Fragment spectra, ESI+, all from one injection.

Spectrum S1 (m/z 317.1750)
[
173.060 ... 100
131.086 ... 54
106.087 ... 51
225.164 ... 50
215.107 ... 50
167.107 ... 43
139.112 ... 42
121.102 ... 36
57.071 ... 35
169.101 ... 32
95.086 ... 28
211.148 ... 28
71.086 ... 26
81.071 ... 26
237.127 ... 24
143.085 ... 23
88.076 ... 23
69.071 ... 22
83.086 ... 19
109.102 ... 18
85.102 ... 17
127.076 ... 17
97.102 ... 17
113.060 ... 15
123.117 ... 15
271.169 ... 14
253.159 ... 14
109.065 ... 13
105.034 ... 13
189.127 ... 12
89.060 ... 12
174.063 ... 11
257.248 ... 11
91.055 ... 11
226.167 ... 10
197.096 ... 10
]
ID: By mass alone: 131.086 C10H11+, 123.117 C9H15+, 121.102 C9H13+, 113.060 C6H9O2+, 109.102 C8H13+, 109.065 C7H9O+, 106.087 C4H12NO2+, 97.102 C7H13+, 95.086 C7H11+, 91.055 C7H7+, 89.060 C4H9O2+, 88.076 C4H10NO+, 85.102 C6H13+, 83.086 C6H11+, 81.071 C6H9+, 71.086 C5H11+, 69.071 C5H9+, 57.071 C4H9+. Retention 19.1 min.

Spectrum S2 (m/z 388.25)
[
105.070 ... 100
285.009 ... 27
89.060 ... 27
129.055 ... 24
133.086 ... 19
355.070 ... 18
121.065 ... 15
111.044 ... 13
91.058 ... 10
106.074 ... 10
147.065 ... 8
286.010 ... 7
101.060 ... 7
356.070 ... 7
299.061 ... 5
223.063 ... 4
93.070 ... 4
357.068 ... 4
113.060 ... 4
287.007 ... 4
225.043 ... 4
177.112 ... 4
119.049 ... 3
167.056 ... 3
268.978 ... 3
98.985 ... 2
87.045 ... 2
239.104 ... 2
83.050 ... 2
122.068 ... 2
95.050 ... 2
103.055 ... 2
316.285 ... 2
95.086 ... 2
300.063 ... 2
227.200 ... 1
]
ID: Reads as siloxane background ion. This scan alone may not settle the call. Retention 19.1 min.

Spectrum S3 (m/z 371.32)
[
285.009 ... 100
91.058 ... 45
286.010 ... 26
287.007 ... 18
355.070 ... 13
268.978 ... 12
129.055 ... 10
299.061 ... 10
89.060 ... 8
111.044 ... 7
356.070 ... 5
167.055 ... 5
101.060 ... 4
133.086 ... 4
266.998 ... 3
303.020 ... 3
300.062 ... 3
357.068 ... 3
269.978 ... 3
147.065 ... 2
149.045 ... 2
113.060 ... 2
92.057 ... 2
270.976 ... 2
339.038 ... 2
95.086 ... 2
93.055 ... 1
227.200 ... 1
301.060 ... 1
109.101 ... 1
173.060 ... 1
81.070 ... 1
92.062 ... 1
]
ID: Reads as siloxane background ion. Retention 19.1 min.

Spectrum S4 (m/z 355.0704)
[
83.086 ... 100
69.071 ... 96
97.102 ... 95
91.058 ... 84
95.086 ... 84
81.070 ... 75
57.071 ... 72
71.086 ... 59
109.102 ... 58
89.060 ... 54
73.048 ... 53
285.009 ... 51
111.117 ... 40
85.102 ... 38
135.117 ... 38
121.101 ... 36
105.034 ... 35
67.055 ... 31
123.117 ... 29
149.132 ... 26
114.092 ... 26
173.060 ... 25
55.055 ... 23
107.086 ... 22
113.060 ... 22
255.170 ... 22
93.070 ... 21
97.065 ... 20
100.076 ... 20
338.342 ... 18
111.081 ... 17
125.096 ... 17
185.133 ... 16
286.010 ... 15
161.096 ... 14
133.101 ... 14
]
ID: By mass alone: 149.132 C11H17+, 135.117 C10H15+, 123.117 C9H15+, 121.101 C9H13+, 114.092 C6H12NO+, 113.060 C6H9O2+, 111.117 C8H15+, 111.081 C7H11O+, 109.102 C8H13+, 107.086 C8H11+, 100.076 C5H10NO+, 97.102 C7H13+, 97.065 C6H9O+, 95.086 C7H11+, 93.070 C7H9+, 89.060 C4H9O2+, 85.102 C6H13+, 83.086 C6H11+, 81.070 C6H9+, 71.086 C5H11+, 69.071 C5H9+, 67.055 C5H7+, 57.071 C4H9+, 55.055 C4H7+. Commonly read as 89.060 (polyethylene glycol unit), though other structures fit. Retention 19.1 min.

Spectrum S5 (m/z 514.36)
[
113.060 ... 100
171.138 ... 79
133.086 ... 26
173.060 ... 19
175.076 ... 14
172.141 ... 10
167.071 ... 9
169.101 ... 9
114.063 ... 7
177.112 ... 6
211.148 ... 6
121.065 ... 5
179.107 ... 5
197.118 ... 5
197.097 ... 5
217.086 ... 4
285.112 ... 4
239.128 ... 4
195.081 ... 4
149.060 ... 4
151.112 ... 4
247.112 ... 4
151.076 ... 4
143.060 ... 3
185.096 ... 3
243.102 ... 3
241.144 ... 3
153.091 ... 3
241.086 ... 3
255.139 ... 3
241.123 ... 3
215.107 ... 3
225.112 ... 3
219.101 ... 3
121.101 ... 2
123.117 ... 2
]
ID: By mass alone: 169.101 C13H13+, 113.060 C6H9O2+. Retention 19.1 min.

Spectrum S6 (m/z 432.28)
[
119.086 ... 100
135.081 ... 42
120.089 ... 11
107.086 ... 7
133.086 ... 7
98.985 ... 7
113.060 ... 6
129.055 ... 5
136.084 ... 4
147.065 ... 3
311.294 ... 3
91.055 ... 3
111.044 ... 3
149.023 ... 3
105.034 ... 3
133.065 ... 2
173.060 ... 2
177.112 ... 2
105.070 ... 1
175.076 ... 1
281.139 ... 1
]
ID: By mass alone: 119.086 C9H11+, 113.060 C6H9O2+, 107.086 C8H11+. Retention 19.1 min.

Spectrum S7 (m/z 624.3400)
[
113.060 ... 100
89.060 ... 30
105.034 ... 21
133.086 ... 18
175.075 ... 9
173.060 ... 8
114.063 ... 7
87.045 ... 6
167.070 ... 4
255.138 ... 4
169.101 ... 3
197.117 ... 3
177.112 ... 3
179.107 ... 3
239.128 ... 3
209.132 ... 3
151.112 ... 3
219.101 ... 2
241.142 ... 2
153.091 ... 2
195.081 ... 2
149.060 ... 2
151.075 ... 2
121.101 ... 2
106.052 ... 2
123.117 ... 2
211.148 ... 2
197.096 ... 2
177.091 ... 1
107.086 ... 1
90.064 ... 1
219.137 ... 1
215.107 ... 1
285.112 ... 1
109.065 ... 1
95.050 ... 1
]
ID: By mass alone: 113.060 C6H9O2+, 89.060 C4H9O2+, 87.045 C4H7O2+. Commonly read as 89.060 (polyethylene glycol unit), though other structures fit. Retention 19.2 min.

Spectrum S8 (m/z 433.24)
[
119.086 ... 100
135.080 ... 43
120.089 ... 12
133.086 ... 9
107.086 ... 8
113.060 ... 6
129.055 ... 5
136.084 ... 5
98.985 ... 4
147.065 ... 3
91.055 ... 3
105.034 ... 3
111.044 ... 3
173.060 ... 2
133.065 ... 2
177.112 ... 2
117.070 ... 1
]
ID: By mass alone: 119.086 C9H11+, 113.060 C6H9O2+, 107.086 C8H11+. Retention 19.2 min.

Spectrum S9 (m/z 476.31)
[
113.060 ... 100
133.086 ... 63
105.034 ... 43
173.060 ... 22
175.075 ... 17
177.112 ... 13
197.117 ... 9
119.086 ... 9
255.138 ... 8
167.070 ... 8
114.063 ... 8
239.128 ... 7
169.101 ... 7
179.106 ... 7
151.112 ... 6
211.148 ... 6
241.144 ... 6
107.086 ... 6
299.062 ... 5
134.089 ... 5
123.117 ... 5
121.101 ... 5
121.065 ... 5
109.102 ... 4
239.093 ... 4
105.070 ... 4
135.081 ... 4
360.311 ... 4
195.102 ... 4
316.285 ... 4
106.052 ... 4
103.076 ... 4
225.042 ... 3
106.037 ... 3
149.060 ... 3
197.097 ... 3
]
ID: By mass alone: 169.101 C13H13+, 119.086 C9H11+, 113.060 C6H9O2+, 107.086 C8H11+. Retention 19.2 min.

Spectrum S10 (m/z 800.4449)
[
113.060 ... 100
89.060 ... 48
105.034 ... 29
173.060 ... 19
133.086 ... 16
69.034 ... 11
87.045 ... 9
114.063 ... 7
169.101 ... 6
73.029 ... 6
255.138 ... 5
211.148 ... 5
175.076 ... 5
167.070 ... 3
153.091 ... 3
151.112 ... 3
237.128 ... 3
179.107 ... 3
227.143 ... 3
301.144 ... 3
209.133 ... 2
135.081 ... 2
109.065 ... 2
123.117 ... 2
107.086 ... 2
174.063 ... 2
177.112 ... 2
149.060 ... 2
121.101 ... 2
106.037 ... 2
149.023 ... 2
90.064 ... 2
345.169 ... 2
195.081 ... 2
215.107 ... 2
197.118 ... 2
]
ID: By mass alone: 113.060 C6H9O2+, 89.060 C4H9O2+, 87.045 C4H7O2+, 73.029 C3H5O2+, 69.034 C4H5O+. Commonly read as 89.060 (polyethylene glycol unit), though other structures fit. Retention 19.2 min.

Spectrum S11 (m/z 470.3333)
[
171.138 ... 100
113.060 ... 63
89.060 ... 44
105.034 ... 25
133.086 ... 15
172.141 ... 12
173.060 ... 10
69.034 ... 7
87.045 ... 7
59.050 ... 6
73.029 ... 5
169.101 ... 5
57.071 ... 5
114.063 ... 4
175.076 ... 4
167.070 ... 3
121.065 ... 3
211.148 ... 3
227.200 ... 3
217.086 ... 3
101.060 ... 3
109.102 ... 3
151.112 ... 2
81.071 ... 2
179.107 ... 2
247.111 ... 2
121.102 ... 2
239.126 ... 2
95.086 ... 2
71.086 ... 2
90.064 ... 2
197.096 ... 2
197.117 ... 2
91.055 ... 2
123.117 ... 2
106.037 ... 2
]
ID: By mass alone: 169.101 C13H13+, 113.060 C6H9O2+, 89.060 C4H9O2+, 87.045 C4H7O2+, 73.029 C3H5O2+, 69.034 C4H5O+, 59.050 C3H7O+. Commonly read as 89.060 (polyethylene glycol unit), though other structures fit. Retention 19.2 min.

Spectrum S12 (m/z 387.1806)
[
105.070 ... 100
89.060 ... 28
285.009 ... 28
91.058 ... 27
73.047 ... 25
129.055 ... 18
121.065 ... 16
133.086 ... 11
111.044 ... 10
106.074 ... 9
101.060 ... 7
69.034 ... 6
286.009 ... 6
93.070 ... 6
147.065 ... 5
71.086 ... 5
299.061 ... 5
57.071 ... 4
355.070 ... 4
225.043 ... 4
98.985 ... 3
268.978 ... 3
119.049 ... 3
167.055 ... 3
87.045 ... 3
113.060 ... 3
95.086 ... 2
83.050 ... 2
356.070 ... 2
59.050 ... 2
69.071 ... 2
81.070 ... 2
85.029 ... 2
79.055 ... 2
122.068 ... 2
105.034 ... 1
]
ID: By mass alone: 111.044 C6H7O2+, 105.070 C8H9+, 101.060 C5H9O2+, 93.070 C7H9+, 89.060 C4H9O2+, 69.034 C4H5O+. Commonly read as 89.060 (polyethylene glycol unit), though other structures fit. Retention 19.2 min.

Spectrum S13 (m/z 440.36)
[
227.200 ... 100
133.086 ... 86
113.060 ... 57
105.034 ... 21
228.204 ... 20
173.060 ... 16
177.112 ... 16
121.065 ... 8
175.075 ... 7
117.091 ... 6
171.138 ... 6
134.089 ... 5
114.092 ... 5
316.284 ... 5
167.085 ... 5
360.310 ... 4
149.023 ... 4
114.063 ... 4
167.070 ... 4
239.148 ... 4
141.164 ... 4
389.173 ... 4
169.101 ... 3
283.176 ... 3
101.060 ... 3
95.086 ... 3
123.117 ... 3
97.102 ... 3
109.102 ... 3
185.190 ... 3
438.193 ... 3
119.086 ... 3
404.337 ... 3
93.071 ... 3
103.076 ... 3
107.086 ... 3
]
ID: By mass alone: 121.065 C8H9O+, 117.091 C6H13O2+, 114.092 C6H12NO+, 113.060 C6H9O2+. Retention 19.2 min.

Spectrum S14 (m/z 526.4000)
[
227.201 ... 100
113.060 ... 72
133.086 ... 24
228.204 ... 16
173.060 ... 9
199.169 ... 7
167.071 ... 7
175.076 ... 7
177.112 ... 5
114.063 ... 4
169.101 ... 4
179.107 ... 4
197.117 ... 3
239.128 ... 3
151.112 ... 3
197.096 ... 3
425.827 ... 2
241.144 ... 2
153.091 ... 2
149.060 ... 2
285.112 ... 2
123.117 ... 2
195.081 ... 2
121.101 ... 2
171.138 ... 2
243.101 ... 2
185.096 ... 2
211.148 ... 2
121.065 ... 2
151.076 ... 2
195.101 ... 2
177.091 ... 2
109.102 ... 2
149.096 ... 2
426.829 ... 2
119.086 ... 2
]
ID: By mass alone: 113.060 C6H9O2+. Retention 19.2 min.

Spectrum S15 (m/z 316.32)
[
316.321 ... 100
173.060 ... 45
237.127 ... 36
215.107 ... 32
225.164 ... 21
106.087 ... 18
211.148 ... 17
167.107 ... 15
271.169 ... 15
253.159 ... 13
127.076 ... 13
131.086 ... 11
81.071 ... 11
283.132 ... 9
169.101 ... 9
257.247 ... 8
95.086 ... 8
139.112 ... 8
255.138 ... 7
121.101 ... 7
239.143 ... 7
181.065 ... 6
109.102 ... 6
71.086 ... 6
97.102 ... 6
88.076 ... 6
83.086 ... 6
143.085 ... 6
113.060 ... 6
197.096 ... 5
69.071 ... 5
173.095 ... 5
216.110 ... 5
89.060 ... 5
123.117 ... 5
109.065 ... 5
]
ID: By mass alone: 113.060 C6H9O2+, 109.102 C8H13+, 109.065 C7H9O+, 106.087 C4H12NO2+, 97.102 C7H13+, 95.086 C7H11+, 89.060 C4H9O2+, 88.076 C4H10NO+, 83.086 C6H11+, 81.071 C6H9+, 71.086 C5H11+, 69.071 C5H9+. Retention 19.2 min.

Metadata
Organism or sample type: Theonella swinhoei
Mass spectrometer: Q Exactive
Study design: Extracts of Theonella swinhoei (white chemotype) sponges from Israel and Japan were analysed by LC-MS to study production of theonellamide peptides. Runs cover whole sponge, separated cell fractions and different extraction or acquisition settings.
Preparation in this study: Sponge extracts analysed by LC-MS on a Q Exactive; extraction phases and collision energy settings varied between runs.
Study: Theonella swinhoei (white chemotype)
Accession: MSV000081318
